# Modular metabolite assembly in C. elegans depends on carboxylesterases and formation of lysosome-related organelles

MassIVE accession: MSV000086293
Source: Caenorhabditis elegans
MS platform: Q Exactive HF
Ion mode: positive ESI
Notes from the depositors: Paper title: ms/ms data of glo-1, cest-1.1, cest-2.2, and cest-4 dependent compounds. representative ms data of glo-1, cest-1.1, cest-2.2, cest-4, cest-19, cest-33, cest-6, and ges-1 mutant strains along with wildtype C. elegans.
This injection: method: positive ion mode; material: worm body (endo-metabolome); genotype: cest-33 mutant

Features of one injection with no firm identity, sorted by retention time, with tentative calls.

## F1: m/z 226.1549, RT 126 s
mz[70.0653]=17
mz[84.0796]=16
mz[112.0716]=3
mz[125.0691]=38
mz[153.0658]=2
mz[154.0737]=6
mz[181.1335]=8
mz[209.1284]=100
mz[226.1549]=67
Composition C11H20N3O2+; not identified further. This scan alone may not settle the call.

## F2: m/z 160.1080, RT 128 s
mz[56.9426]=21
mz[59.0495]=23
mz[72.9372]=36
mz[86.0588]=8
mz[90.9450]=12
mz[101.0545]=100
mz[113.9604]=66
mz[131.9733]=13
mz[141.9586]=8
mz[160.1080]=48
Best ion formula, uncertain: C6H14N3O2+. This spectrum alone may not be enough to confirm it. Some main peaks are unassigned, so the spectrum may be mixed.

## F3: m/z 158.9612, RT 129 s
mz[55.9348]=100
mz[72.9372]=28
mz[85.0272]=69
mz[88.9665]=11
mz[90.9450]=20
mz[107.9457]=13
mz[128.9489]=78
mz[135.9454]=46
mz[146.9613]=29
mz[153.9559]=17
Likely inorganic or metal-containing ion.

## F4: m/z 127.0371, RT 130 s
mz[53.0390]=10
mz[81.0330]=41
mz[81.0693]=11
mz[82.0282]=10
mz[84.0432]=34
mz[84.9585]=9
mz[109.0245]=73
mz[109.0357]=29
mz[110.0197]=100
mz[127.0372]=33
By mass alone: 82.0282 C4H4NO+, 81.0330 C5H5O+. Formula: undetermined. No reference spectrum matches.

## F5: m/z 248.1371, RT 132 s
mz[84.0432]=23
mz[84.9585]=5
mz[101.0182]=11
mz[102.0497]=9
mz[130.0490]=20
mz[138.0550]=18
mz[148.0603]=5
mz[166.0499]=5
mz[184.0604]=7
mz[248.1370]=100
Formula: undetermined. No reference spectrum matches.

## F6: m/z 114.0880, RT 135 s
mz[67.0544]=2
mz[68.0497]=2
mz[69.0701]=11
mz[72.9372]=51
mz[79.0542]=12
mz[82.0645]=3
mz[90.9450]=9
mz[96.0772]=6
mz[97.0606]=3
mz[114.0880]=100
Neutral losses: H2O to 96.0772. Formula: undetermined. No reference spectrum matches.

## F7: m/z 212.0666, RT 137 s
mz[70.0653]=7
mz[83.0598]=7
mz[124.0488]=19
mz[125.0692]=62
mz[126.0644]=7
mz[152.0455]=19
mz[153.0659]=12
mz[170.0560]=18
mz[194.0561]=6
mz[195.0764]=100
Best ion formula, uncertain: C8H10N3O4+.

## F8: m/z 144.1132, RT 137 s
mz[55.0546]=7 [C4H7+ loss of C2H7N3O]
mz[70.0653]=100 [C4H8N+ loss of C2H6N2O]
mz[74.0601]=5 [C3H8NO+ loss of C3H6N2]
mz[84.0432]=6 [C4H6NO+ loss of C2H8N2]
mz[84.9585]=8
mz[85.0636]=25 [C5H9O+ loss of CH5N3]
mz[102.0497]=8
mz[112.0828]=18
mz[116.9685]=19
mz[144.1131]=7 [C6H14N3O+ (precursor)]
Best ion formula, uncertain: C6H14N3O+. Another ion of the same compound would help confirm this.
